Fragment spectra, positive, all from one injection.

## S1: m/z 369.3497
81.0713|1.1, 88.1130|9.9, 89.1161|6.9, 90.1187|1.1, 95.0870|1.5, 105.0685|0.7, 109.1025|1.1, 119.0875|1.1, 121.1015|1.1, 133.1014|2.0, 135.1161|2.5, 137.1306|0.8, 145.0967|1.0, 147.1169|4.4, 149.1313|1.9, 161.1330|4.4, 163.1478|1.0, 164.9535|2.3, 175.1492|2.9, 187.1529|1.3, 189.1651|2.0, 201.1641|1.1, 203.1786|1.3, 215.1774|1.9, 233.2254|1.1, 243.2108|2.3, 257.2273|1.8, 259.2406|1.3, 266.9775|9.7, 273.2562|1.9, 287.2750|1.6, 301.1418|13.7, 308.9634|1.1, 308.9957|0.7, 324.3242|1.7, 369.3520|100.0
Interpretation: The ion is C27H45+. It comes off at 11.3 min.

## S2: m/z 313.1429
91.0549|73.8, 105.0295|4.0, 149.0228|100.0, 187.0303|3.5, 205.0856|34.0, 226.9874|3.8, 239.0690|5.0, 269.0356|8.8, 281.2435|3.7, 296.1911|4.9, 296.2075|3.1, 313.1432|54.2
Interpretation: Formula candidates: C19H21O4+, score 0.88. Top candidate: [M+H]+ of C19H20O4. If C19H21O4+: assigned ions: 239.0690 C15H11O3+, 205.0856 C12H13O3+, 149.0228 C8H5O3+, 91.0549 C7H7+. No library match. It comes off at 12.1 min.

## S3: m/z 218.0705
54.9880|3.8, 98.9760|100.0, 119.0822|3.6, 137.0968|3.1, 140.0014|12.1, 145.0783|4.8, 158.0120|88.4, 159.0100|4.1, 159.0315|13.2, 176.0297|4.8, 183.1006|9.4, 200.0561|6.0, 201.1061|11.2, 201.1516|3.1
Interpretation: Probably not a sample metabolite as such: calcium adduct ion, CaC7H16NO4+. Estimated probability 0.62. It comes off at 11.2 min.

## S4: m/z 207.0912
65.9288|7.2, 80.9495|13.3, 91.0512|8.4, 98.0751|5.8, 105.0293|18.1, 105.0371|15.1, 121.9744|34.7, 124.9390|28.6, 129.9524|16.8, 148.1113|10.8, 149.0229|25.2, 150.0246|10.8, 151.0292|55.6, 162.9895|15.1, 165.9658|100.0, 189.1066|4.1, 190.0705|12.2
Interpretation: Probably not a sample metabolite as such: calcium adduct ion, CaC8H18NONa+. Estimated probability 0.67. It comes off at 9.7 min.

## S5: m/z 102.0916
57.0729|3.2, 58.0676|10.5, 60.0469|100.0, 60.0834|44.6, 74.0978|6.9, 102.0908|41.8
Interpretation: Best ion formula, uncertain: C5H12NO+. It comes off at 10.0 min.

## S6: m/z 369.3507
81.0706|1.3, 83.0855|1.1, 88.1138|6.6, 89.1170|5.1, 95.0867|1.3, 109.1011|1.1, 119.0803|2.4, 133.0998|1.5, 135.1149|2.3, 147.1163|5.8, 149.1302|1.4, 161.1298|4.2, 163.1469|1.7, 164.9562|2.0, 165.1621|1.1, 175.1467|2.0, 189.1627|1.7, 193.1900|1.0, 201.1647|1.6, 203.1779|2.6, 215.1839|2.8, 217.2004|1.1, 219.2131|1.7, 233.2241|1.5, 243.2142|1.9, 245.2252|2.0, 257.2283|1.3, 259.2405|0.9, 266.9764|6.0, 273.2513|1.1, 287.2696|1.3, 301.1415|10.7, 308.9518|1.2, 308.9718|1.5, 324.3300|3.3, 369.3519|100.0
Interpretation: The ion is C27H45+. It comes off at 10.7 min.

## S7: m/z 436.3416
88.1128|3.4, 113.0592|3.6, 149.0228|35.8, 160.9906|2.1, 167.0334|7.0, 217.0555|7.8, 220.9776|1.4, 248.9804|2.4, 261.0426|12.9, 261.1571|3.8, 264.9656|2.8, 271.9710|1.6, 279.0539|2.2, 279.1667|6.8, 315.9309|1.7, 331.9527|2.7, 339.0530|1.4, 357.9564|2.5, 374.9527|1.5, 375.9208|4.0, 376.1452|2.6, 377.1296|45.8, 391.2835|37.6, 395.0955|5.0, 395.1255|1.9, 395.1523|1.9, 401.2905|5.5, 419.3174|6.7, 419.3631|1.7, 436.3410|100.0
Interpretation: Best ion formula, uncertain: C26H46NO4+. This spectrum alone may not be enough to confirm it. Estimated probability 0.59. It comes off at 10.8 min.
Peaks:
- 88.1128: C5H14N+
- 113.0592: C6H9O2+
- 149.0228: C8H5O3+
- 167.0334: C8H7O4+
- 391.2835: C24H39O4+ loss of C2H7N
- 419.3174: C26H43O4+ loss of NH3
- 436.3410: C26H46NO4+ (precursor)

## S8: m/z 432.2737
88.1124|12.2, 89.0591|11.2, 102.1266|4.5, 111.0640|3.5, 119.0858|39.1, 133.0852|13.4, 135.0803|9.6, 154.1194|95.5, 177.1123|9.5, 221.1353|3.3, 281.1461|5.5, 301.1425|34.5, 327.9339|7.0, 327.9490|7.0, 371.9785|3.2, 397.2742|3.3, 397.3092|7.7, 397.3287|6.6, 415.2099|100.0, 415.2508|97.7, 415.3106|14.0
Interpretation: By mass alone: 119.0858 C9H11+, 89.0591 C4H9O2+, 88.1124 C5H14N+. Formula: undetermined. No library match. It comes off at 11.5 min.

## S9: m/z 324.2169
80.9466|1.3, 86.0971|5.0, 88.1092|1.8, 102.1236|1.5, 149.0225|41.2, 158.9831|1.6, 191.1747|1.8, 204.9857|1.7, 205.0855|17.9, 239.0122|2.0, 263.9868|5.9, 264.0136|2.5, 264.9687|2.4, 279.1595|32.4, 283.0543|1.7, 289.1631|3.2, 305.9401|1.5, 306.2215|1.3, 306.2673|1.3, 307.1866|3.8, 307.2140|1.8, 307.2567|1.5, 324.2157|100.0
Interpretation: Losses from the precursor: C2H7N to 279.1595. Formula candidates: C18H30NO4+, score 0.61. If C18H30NO4+: main product ions: 279.1595 C16H23O4+, 149.0225 C8H5O3+. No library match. It comes off at 11.9 min.

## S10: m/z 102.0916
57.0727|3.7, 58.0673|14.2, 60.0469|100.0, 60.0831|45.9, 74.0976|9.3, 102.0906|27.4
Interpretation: Best ion formula, uncertain: C5H12NO+. It comes off at 11.2 min.

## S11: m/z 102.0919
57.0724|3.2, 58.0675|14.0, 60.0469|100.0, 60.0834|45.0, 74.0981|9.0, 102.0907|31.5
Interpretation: Best ion formula, uncertain: C5H12NO+. It comes off at 11.9 min.

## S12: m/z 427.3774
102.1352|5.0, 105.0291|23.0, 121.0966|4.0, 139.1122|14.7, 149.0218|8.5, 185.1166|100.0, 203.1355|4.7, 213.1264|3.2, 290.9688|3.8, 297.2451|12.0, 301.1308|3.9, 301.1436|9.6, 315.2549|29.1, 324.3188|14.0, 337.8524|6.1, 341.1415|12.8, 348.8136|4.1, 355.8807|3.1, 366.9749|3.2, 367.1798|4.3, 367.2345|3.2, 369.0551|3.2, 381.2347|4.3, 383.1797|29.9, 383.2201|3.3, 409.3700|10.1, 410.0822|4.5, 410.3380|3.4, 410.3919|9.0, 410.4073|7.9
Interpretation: Formula candidates: C26H51O4+, score 0.87. Top candidate: [M+H]+ of C26H50O4. If C26H51O4+: peaks explained: 409.3700 C26H49O3+, 315.2549 C18H35O4+, 185.1166 C10H17O3+, 139.1122 C9H15O+. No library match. It comes off at 9.9 min.

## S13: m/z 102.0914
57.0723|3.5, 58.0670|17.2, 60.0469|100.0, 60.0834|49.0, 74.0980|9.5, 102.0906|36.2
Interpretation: Best ion formula, uncertain: C5H12NO+. It comes off at 11.6 min.

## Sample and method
Source: Homo sapiens
Method: reversed-phase LC-MS positive mode QTOF
Run type: standard
Material: lipid standards
Title: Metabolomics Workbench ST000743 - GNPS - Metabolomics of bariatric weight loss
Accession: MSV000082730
